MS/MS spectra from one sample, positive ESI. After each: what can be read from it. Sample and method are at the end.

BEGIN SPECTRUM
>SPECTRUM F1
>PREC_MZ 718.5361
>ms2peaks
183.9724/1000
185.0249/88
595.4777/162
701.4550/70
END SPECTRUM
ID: Best ion formula, uncertain: C39H77NO8P+. A better scan would help confirm this. Some main peaks are unassigned, so the spectrum may be mixed. Elutes at 47.6 min.

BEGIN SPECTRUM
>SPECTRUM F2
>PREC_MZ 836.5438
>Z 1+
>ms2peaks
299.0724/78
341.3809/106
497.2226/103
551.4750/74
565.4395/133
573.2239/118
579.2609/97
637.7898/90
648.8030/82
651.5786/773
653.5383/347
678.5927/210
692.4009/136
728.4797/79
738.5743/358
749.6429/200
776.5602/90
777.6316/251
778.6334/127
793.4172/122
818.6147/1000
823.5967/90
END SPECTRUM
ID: The ion is C46H79NO10P+. A better scan would help confirm this. Elutes at 47.4 min.

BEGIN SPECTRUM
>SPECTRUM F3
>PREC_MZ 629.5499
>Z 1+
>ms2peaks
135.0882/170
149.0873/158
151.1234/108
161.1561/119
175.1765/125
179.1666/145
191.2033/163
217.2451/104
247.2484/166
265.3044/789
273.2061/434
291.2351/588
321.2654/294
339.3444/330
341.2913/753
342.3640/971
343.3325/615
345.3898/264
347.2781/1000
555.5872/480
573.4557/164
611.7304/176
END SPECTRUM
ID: The ion is C41H73O4+. A better scan would help confirm this. Elutes at 47.6 min.

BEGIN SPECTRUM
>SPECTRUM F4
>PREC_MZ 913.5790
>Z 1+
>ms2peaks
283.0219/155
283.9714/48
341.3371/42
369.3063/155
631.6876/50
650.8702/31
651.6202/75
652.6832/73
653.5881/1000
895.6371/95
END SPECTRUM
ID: Likely the lipid PI 38:2 (C47H87O13P, [M+Na]+). Elutes at 47.3 min.
Peak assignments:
- 653.5881 C44H77O3+

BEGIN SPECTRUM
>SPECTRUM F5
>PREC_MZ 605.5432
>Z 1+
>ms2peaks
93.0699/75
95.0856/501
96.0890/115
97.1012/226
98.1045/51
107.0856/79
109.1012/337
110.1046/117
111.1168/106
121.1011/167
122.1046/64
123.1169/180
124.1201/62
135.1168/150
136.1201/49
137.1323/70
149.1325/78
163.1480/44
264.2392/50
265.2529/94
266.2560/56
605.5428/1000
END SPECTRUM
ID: Low-mass fragments fit 163.1480 C12H19+, 149.1325 C11H17+, 137.1323 C10H17+, 135.1168 C10H15+, 123.1169 C9H15+, 121.1011 C9H13+, 111.1168 C8H15+, 109.1012 C8H13+, 107.0856 C8H11+, 97.1012 C7H13+, 95.0856 C7H11+, 93.0699 C7H9+. Tentative formulas, best first: C39H74O2P+ (69% of fragment height). Top candidate: [M+H]+ of C39H73O2P. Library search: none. Elutes at 47.2 min.

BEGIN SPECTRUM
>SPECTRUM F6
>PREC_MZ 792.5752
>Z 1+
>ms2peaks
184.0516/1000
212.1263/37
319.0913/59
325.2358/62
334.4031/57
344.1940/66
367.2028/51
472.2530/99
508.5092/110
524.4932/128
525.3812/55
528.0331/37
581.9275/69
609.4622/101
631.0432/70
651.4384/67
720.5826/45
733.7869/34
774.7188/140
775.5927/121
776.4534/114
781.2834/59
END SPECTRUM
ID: Best ion formula, uncertain: C42H83NO10P+. Likely class: Glycerophospholipids. Elutes at 47.3 min.
Peak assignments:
- 367.2028 C20H32O4P+
- 508.5092 C33H66NO2+
- 609.4622 C35H63NO7+•

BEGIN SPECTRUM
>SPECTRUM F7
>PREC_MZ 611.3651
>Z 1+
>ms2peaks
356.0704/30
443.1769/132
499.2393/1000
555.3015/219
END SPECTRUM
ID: Best ion formula, uncertain: C40H52O3P+. Elutes at 47.7 min.
Chance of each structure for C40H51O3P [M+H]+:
- CC(C)(C)c1ccc(OP(Oc2ccc(-c3ccccc3)cc2)Oc2ccc(C(C)(C)C)cc2C(C)(C)C)c(C(C)(C)C)c1 (in silico), p=10%
- not listed, p=90%
Peak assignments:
- 443.1769 C28H28O3P+ (loss of C12H24)
- 499.2393 C32H36O3P+ (loss of C8H16)
- 555.3015 C36H44O3P+ (loss of C4H8)

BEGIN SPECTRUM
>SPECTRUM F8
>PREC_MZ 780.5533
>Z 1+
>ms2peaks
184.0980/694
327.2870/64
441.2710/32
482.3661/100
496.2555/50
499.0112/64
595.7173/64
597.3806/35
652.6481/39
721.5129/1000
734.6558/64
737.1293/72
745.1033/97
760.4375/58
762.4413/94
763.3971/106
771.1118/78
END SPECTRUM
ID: Best ion formula, uncertain: C44H79NO8P+. A better scan would help confirm this. Elutes at 47.6 min.

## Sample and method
Organism: Homo sapiens
Instrument: LTQ Orbitrap Velos
Strain: Calu-3
Treatment: mock infection
Extract: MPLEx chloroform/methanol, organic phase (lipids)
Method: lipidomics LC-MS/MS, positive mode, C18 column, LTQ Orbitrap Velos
Time: 0 h
Material: cultured lung cells, lipid extract
Study: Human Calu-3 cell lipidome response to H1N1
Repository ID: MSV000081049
